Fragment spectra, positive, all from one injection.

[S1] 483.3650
strong (>30%): 297.2396 [C16H34NaO3+] 311.2553 [C17H36NaO3+]
medium (5-30%): 269.2072 451.3395 [C25H48NaO5+] 483.3703 [C26H52NaO6+ precursor]
weak (<5%): 73.9123 89.9014 112.0064 119.0220 157.0079 159.1537 186.7970 231.9840
Call: Tentative composition C26H52NaO6+. RT 21.0 min.

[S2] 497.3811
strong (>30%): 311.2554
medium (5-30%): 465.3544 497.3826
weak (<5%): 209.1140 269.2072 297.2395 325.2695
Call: Precursor loses CH4O to 465.3544. Tentative formulas, best first: C27H54NaO6+, score 0.22. RT 21.3 min.

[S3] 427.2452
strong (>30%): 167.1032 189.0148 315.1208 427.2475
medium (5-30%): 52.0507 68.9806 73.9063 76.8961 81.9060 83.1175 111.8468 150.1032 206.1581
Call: Tentative composition C24H36NaO5+. RT 21.0 min.

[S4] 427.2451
strong (>30%): 189.0156 [C8H6NaO4+] 301.1408 [C16H22NaO4+]
medium (5-30%): 127.1115 [C8H15O+] 171.0049 315.1215 427.2447 [C24H36NaO5+ precursor]
weak (<5%): 57.0334 150.1037 167.1043 [C8H16NaO2+] 276.9040 319.1499
Call: Likely formula C24H36O5 ([M+Na]+, ion C24H36NaO5+). RT 20.8 min.
Candidates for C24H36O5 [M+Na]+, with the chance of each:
  2-O-octanoyl 1-O-octyl benzene-1,2-dicarboxylate, CCCCCCCCOC(=O)c1ccccc1C(=O)OC(=O)CCCCCCC (0.11)
  CCCCC(CC)COC(=O)c1ccccc1C(=O)OCC(CC)CCC(C)=O (in silico) (0.06)
  none of these (0.83)

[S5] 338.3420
strong (>30%): 69.0696 [C5H9+] 71.0852 [C5H11+] 81.0696 [C6H9+] 83.0852 [C6H11+] 95.0852 [C7H11+] 97.1009 [C7H13+] 100.0754 [C5H10NO+] 109.1010 [C8H13+] 111.0802 [C7H11O+] 111.1165 [C8H15+] 114.0910 [C6H12NO+] 121.1008 [C9H13+] 123.1165 [C9H15+] 125.0957 [C8H13O+] 128.1066 [C7H14NO+] 135.1166 [C10H15+] 149.1324 [C11H17+] 163.1478 [C12H19+] 303.3045 [C22H39+] 321.3150 [C22H41O+] 338.3411 [C22H44NO+ precursor]
medium (5-30%): 57.0696 [C4H9+] 85.1008 [C6H13+] 107.0852 [C8H11+] 125.1322 [C9H17+] 139.1114 [C9H15O+] 142.1224 [C8H16NO+] 153.1273 [C10H17O+]
Call: Likely formula C22H43NO ([M+H]+, ion C22H44NO+). Class: Fatty Acyls. RT 21.2 min.

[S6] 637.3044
strong (>30%): 337.0233 [C11H15O8P2+] 393.0857 [C15H23O8P2+] 525.1785 [C25H35O8P2+]
medium (5-30%): 57.0697 [C4H9+] 147.1165 [C11H15+] 239.0464 [C11H12O4P+] 338.0239 394.0904 469.1165 [C21H27O8P2+] 470.1196 526.1835 581.2429 [C29H43O8P2+]
weak (<5%): 62.9465 73.0606 75.0750 83.0488 [C5H7O+] 97.8957 111.8784 118.8732 207.1262 212.0455 268.1760 339.0288 455.0643 484.7566 570.1903
Call: Likely formula C33H50O8P2 ([M+H]+, ion C33H51O8P2+). RT 20.9 min.
Candidates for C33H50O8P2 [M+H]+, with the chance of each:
  CC(C)(C)c1ccc(OP2(=O)OCC3(CO2)COP(=O)(Oc2ccc(C(C)(C)C)cc2C(C)(C)C)OC3)c(C(C)(C)C)c1 (0.48)
  none of these (0.52)

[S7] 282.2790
strong (>30%): 69.0697 [C5H9+] 81.0697 [C6H9+] 83.0853 [C6H11+] 95.0853 [C7H11+] 97.1010 [C7H13+] 100.0755 [C5H10NO+] 109.1010 [C8H13+] 111.0803 [C7H11O+] 111.1167 [C8H15+] 114.0912 [C6H12NO+] 121.1011 [C9H13+] 128.1069 [C7H14NO+] 135.1168 [C10H15+] 149.1325 [C11H17+] 247.2421 [C18H31+] 265.2526 [C18H33O+] 282.2792 [C18H36NO+ precursor]
medium (5-30%): 71.0853 [C5H11+] 85.1010 [C6H13+] 86.0598 [C4H8NO+] 97.0646 [C6H9O+] 107.0853 [C8H11+] 123.1168 [C9H15+] 125.0960 [C8H13O+] 139.1117 [C9H15O+] 142.1226 [C8H16NO+] 163.1481 177.1637
Call: A weak lead: FA 18:1 amide, C18H35NO, [M+H]+. RT 20.6 min.

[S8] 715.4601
strong (>30%): 241.1407 [C11H22NaO4+] 497.3083 [C25H46NaO8+]
medium (5-30%): 71.0489 [C4H7O+] 109.1009 [C8H13+] 137.0960 [C9H13O+] 195.0025 209.1147 [C10H18NaO3+] 243.1594 [C13H23O4+] 281.1724 [C14H26NaO4+] 411.2738 [C23H39O6+] 465.2823 [C24H42NaO7+] 715.4662 [C36H68NaO12+ precursor]
weak (<5%): 67.0539 76.0254 95.0854 119.0852 [C9H11+] 167.2192 173.1164 196.9901 257.1742 305.2077 321.9093 338.2773 379.2494 397.0893 399.9268 404.2932 443.2996 [C24H43O7+]
Call: Likely formula C36H68O12 ([M+Na]+, ion C36H68NaO12+). Class: Glycerolipids. RT 21.2 min.
Candidates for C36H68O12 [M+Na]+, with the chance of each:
  COC(CCCCCCCC(=O)OCC(COC(=O)CCCCCCCC(OC)OC)OC(=O)CCCCCCCC(OC)OC)OC (0.40)
  none of these (0.60)

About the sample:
Source given for the study: environmental samples
Instrument: Q Exactive
Preparation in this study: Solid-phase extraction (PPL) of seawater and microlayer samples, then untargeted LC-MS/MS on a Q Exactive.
Extract: solid-phase extraction (PPL)
Setting: seaspray mesocosm
Material: filter
Project: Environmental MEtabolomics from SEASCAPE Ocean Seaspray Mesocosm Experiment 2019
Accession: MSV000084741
